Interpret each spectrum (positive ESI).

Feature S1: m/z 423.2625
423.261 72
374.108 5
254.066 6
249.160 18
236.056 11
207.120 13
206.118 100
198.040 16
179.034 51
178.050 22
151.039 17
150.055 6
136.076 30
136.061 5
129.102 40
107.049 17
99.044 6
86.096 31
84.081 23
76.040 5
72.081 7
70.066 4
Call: By mass alone: 86.096 C5H12N+, 84.081 C5H10N+, 76.040 C2H6NO2+, 72.081 C4H10N+. Possible markers: 86.096 (leucine or isoleucine immonium), 84.081 (lysine or pipecolate immonium). tR 1.3 min.

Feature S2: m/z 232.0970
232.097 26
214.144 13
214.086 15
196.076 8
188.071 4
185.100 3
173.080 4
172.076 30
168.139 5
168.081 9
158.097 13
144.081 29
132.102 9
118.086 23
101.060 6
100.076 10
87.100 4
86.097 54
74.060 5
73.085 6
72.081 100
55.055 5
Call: Composition C13H14NO3+; not identified further. tR 1.3 min.

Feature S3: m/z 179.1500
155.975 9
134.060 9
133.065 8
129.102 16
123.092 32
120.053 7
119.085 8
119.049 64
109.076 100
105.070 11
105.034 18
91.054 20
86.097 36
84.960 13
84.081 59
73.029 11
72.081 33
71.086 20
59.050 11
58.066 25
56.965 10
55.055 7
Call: By mass alone: 72.081 C4H10N+, 58.066 C3H8N+. tR 1.4 min.

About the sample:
Sample origin: Rattus norvegicus
Instrument: Q Exactive
Material: feces
Study: ONR RatStudy
Keywords: Sleep Deprivation
